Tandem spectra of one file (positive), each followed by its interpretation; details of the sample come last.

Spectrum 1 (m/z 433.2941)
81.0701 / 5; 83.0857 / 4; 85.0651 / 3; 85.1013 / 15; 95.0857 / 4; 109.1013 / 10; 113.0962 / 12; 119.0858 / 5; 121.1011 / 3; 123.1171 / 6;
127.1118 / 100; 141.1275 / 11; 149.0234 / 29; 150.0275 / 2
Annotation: Ion formula probably C26H41O5+. This ion alone may not settle the call. RT = 5.8 min.
Peaks: m/z 81.0701 C6H9+; m/z 85.1013 C6H13+; m/z 95.0857 C7H11+; m/z 109.1013 C8H13+; m/z 113.0962 C7H13O+; m/z 119.0858 C9H11+; m/z 123.1171 C9H15+; m/z 127.1118 C8H15O+; m/z 141.1275 C9H17O+; m/z 149.0234 C8H5O3+

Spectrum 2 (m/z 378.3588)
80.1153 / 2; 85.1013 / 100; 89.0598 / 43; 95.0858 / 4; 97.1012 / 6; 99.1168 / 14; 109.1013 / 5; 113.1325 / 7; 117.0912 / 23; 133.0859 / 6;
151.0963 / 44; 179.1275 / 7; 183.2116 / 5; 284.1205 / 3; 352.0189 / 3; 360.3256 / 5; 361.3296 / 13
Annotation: [M+NH4]+ of C21H44O4; a weak lead is 1-[1-(1-dodecoxypropan-2-yloxy)propan-2-yloxy]propan-2-ol, CCCCCCCCCCCCOCC(C)OCC(C)OCC(C)O or something close to it. RT = 5.9 min.
Possible structures for C21H44O4 [M+NH4]+ (probability): 0.55 1-[1-(1-dodecoxypropan-2-yloxy)propan-2-yloxy]propan-2-ol, CCCCCCCCCCCCOCC(C)OCC(C)OCC(C)O; 0.05 2-[2-(2-pentadecoxyethoxy)ethoxy]ethanol, CCCCCCCCCCCCCCCOCCOCCOCCO; 0.03 2-[2-(2-dodecoxypropoxy)propoxy]propan-1-ol, CCCCCCCCCCCCOC(C)COC(C)COC(C)CO; 0.37 not listed
Peaks: m/z 85.1013 C6H13+; m/z 97.1012 C7H13+; m/z 99.1168 C7H15+; m/z 109.1013 C8H13+; m/z 113.1325 C8H17+; m/z 117.0912 C6H13O2+; m/z 151.0963 C6H15O4+; m/z 179.1275 C8H19O4+; m/z 183.2116 C13H27+; m/z 361.3296 C21H45O4+

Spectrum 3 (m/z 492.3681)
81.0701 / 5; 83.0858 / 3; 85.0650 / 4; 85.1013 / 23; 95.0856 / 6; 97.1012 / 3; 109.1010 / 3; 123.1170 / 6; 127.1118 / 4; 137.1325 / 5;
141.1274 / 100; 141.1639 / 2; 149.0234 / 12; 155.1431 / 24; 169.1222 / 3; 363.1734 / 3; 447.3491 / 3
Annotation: Ion formula probably C29H50NO5+. This spectrum alone may not be enough to confirm it. RT = 5.8 min.
Peaks: m/z 81.0701 C6H9+; m/z 85.0650 C5H9O+; m/z 85.1013 C6H13+; m/z 95.0856 C7H11+; m/z 123.1170 C9H15+; m/z 137.1325 C10H17+; m/z 141.1274 C9H17O+; m/z 149.0234 C8H5O3+; m/z 155.1431 C10H19O+

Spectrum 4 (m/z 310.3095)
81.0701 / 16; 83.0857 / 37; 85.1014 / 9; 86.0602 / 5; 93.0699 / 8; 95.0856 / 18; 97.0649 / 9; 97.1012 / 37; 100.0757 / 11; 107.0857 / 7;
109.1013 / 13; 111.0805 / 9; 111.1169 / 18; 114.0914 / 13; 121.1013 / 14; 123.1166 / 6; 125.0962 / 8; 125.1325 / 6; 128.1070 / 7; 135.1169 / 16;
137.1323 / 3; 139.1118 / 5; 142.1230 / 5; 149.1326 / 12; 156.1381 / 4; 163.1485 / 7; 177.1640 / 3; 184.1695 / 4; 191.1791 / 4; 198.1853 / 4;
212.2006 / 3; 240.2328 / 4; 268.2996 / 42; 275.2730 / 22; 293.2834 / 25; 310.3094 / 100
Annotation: A weak lead: FA 20:1 amide, C20H39NO, [M+H]+. RT = 5.9 min.
Peaks: m/z 81.0701 C6H9+; m/z 83.0857 C6H11+; m/z 85.1014 C6H13+; m/z 86.0602 C4H8NO+; m/z 93.0699 C7H9+; m/z 95.0856 C7H11+; m/z 97.0649 C6H9O+; m/z 97.1012 C7H13+; m/z 100.0757 C5H10NO+; m/z 107.0857 C8H11+; m/z 109.1013 C8H13+; m/z 111.0805 C7H11O+; m/z 111.1169 C8H15+; m/z 114.0914 C6H12NO+; m/z 121.1013 C9H13+; m/z 123.1166 C9H15+; m/z 125.0962 C8H13O+; m/z 125.1325 C9H17+; m/z 128.1070 C7H14NO+; m/z 135.1169 C10H15+; m/z 137.1323 C10H17+; m/z 139.1118 C9H15O+; m/z 142.1230 C8H16NO+; m/z 149.1326 C11H17+; m/z 156.1381 C9H18NO+; m/z 163.1485 C12H19+; m/z 184.1695 C11H22NO+; m/z 198.1853 C12H24NO+; m/z 212.2006 C13H26NO+; m/z 240.2328 C15H30NO+; m/z 268.2996 C18H38N+; m/z 275.2730 C20H35+; m/z 293.2834 C20H37O+; m/z 310.3094 precursor

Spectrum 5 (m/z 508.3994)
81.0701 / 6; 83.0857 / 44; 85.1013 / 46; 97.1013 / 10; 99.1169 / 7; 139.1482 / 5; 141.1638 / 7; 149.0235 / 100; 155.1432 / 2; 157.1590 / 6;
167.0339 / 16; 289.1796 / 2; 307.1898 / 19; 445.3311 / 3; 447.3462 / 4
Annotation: C30H54NO5+; most likely C30H50O5 as [M+NH4]+. No structure assigned. RT = 5.8 min.
Peaks: m/z 81.0701 C6H9+; m/z 83.0857 C6H11+; m/z 85.1013 C6H13+; m/z 97.1013 C7H13+; m/z 99.1169 C7H15+; m/z 139.1482 C10H19+; m/z 141.1638 C10H21+; m/z 149.0235 C8H5O3+; m/z 157.1590 C10H21O+; m/z 167.0339 C8H7O4+; m/z 307.1898 C18H27O4+

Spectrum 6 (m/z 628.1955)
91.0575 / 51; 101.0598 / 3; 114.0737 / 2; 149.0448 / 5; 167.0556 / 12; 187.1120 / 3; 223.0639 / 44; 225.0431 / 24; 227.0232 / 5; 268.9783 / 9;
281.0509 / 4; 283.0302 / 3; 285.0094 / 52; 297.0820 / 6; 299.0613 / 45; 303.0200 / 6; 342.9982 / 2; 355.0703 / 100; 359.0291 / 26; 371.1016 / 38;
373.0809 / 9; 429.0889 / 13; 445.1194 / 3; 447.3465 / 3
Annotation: Reads as siloxane background ion. RT = 5.9 min

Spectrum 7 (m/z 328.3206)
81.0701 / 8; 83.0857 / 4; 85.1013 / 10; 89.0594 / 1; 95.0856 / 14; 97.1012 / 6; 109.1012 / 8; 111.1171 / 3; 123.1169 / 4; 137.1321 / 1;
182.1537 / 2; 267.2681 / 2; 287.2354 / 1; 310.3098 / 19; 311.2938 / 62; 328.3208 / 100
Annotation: Likely NAE 18:0, CCCCCCCCCCCCCCCCCC(=O)NCCO or a close isomer (C20H41NO2, [M+H]+). RT = 5.8 min.
Possible structures for C20H41NO2 [M+H]+ (probability): 0.82 NAE 18:0, CCCCCCCCCCCCCCCCCC(=O)NCCO; 0.18 not listed
Peaks: m/z 81.0701 C6H9+; m/z 83.0857 C6H11+; m/z 85.1013 C6H13+; m/z 95.0856 C7H11+; m/z 97.1012 C7H13+; m/z 109.1012 C8H13+; m/z 111.1171 C8H15+; m/z 123.1169 C9H15+; m/z 310.3098 C20H40NO+; m/z 311.2938 C20H39O2+; m/z 328.3208 precursor

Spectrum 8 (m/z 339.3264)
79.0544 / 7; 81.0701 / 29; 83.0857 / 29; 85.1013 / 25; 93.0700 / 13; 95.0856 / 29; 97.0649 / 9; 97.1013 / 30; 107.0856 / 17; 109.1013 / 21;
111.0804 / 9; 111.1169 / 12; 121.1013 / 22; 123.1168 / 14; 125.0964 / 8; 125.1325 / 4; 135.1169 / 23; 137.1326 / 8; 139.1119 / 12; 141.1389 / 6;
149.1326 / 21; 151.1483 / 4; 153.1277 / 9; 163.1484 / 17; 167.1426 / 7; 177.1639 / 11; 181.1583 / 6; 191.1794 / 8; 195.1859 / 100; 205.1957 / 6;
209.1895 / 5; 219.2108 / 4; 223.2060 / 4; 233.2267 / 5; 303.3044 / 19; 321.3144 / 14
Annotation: Composition C22H43O2+; not identified further. RT = 5.8 min.
Peaks: m/z 79.0544 C6H7+; m/z 81.0701 C6H9+; m/z 83.0857 C6H11+; m/z 85.1013 C6H13+; m/z 93.0700 C7H9+; m/z 95.0856 C7H11+; m/z 97.0649 C6H9O+; m/z 97.1013 C7H13+; m/z 107.0856 C8H11+; m/z 109.1013 C8H13+; m/z 111.0804 C7H11O+; m/z 111.1169 C8H15+; m/z 121.1013 C9H13+; m/z 123.1168 C9H15+; m/z 125.0964 C8H13O+; m/z 125.1325 C9H17+; m/z 135.1169 C10H15+; m/z 137.1326 C10H17+; m/z 139.1119 C9H15O+; m/z 149.1326 C11H17+; m/z 151.1483 C11H19+; m/z 153.1277 C10H17O+; m/z 163.1484 C12H19+; m/z 167.1426 C11H19O+; m/z 177.1639 C13H21+; m/z 181.1583 C12H21O+; m/z 209.1895 C14H25O+; m/z 223.2060 C15H27O+; m/z 303.3044 C22H39+; m/z 321.3144 C22H41O+

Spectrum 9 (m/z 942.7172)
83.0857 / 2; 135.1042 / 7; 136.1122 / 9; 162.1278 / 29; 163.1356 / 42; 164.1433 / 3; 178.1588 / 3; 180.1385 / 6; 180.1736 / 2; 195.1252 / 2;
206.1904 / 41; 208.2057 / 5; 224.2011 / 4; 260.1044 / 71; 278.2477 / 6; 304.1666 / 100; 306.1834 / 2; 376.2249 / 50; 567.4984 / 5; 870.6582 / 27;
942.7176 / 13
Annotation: Fragments with one fitting formula: 162.1278 C11H16N+, 136.1122 C9H14N+. No formula scored well. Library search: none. RT = 5.8 min

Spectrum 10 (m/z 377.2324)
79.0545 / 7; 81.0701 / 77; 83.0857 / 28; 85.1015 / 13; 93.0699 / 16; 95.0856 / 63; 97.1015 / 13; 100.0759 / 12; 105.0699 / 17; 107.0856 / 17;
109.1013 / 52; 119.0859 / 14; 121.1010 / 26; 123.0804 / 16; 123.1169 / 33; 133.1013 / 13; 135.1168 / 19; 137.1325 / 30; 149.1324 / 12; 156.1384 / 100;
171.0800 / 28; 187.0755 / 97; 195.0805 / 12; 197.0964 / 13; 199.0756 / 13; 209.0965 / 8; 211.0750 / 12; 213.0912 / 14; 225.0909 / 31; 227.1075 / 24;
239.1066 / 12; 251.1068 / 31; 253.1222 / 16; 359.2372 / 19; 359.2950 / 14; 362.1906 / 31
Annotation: Ion formula probably C22H33O5+. RT = 5.7 min.
Possible structures for C22H32O5 [M+H]+ (probability): 0.14 CC(=O)OC1OC(=O)C2CCC3C4(C)CCCC(C)(C)C4CCC3(C=O)C12; 0.06 CC(=O)OC1OC2OC(=O)C3CCC4C5(C)CCCC(C)(C)C5CCC14C23; 0.80 not listed
Peaks: m/z 79.0545 C6H7+; m/z 81.0701 C6H9+; m/z 83.0857 C6H11+; m/z 85.1015 C6H13+; m/z 93.0699 C7H9+; m/z 95.0856 C7H11+; m/z 97.1015 C7H13+; m/z 105.0699 C8H9+; m/z 107.0856 C8H11+; m/z 109.1013 C8H13+; m/z 119.0859 C9H11+; m/z 121.1010 C9H13+; m/z 123.0804 C8H11O+; m/z 123.1169 C9H15+; m/z 133.1013 C10H13+; m/z 135.1168 C10H15+; m/z 137.1325 C10H17+; m/z 149.1324 C11H17+; m/z 171.0800 C12H11O+; m/z 187.0755 C12H11O2+; m/z 195.0805 C14H11O+; m/z 197.0964 C14H13O+; m/z 199.0756 C13H11O2+

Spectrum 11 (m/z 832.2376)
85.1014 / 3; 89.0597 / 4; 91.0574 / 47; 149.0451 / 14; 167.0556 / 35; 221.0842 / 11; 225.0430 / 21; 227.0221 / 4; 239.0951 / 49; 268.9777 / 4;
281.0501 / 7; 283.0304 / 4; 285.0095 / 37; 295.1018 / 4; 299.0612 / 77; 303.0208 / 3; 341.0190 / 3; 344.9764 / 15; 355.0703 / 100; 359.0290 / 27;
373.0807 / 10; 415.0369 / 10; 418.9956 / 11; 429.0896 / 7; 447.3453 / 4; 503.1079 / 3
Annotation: Reads as siloxane background ion. RT = 5.8 min

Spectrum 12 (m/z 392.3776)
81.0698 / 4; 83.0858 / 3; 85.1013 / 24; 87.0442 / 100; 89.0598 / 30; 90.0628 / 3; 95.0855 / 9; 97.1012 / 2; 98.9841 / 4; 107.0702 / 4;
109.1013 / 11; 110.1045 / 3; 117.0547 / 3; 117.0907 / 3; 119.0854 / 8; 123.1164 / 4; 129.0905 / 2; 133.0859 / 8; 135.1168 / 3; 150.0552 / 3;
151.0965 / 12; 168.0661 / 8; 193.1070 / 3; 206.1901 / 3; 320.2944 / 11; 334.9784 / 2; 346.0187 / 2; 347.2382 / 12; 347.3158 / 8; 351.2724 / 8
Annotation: Fragments with one fitting formula: 168.0661 C8H10NO3+, 119.0854 C9H11+, 109.1013 C8H13+, 95.0855 C7H11+, 89.0598 C4H9O2+, 87.0442 C4H7O2+, 85.1013 C6H13+. Possible markers: 89.0598 (polyethylene glycol unit). No formula scored well. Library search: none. RT = 5.8 min

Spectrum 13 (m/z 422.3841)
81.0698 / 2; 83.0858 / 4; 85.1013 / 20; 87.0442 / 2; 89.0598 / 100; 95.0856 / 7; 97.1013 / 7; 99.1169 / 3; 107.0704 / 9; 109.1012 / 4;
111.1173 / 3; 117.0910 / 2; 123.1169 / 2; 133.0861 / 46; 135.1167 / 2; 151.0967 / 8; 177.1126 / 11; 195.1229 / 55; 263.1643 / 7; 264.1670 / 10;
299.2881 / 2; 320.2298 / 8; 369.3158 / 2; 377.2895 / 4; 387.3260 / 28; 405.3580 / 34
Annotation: [M+NH4]+ of C23H48O5; a weak lead is 2-[2-[2-(2-pentadecoxyethoxy)ethoxy]ethoxy]ethanol, CCCCCCCCCCCCCCCOCCOCCOCCOCCO or something close to it. RT = 5.9 min.
Possible structures for C23H48O5 [M+NH4]+ (probability): 0.54 2-[2-[2-(2-pentadecoxyethoxy)ethoxy]ethoxy]ethanol, CCCCCCCCCCCCCCCOCCOCCOCCOCCO; 0.46 not listed
Peaks: m/z 85.1013 C6H13+; m/z 95.0856 C7H11+; m/z 97.1013 C7H13+; m/z 107.0704 C4H11O3+; m/z 151.0967 C6H15O4+; m/z 195.1229 C8H19O5+; m/z 405.3580 C23H49O5+

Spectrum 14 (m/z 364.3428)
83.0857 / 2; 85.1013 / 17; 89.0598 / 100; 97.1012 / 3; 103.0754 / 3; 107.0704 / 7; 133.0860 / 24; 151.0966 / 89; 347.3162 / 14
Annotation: [M+NH4]+ of C20H42O4; a weak lead is 2-[2-(2-tetradecoxyethoxy)ethoxy]ethanol, CCCCCCCCCCCCCCOCCOCCOCCO or something close to it. RT = 5.7 min.
Possible structures for C20H42O4 [M+NH4]+ (probability): 0.61 2-[2-(2-tetradecoxyethoxy)ethoxy]ethanol, CCCCCCCCCCCCCCOCCOCCOCCO; 0.39 not listed
Peaks: m/z 85.1013 C6H13+; m/z 107.0704 C4H11O3+; m/z 151.0966 C6H15O4+; m/z 347.3162 C20H43O4+

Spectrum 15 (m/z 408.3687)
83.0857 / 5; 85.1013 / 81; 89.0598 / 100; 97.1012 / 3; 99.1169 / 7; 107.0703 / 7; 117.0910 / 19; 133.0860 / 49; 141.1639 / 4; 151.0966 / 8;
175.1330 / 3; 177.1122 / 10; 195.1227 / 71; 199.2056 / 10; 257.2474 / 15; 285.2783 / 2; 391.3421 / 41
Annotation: [M+NH4]+ of C22H46O5; a weak lead is 2-[2-[2-(2-tetradecoxyethoxy)ethoxy]ethoxy]ethanol, CCCCCCCCCCCCCCOCCOCCOCCOCCO or something close to it. RT = 5.7 min.
Possible structures for C22H46O5 [M+NH4]+ (probability): 0.25 CCCCCCCCCCOCC(C)OCC(C)OCC(C)OCC(C)O; 0.14 2-[2-[2-(2-tetradecoxyethoxy)ethoxy]ethoxy]ethanol, CCCCCCCCCCCCCCOCCOCCOCCOCCO; 0.10 1-[2-[2-[2-(2-butoxyethoxy)ethoxy]ethoxy]ethoxy]decane, CCCCCCCCCCOCCOCCOCCOCCOCCCC; 0.51 not listed
Peaks: m/z 83.0857 C6H11+; m/z 85.1013 C6H13+; m/z 99.1169 C7H15+; m/z 107.0703 C4H11O3+; m/z 117.0910 C6H13O2+; m/z 141.1639 C10H21+; m/z 151.0966 C6H15O4+; m/z 195.1227 C8H19O5+; m/z 199.2056 C13H27O+; m/z 391.3421 C22H47O5+

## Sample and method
Organism: Amycolatopsis
Instrument: Q-Exactive
Study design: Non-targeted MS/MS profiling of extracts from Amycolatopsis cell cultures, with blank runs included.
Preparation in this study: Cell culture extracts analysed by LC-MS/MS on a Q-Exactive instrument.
Material: cell culture extract
Method: Q-Exactive LC-MS/MS
Title: Amycolatopsis Extracts
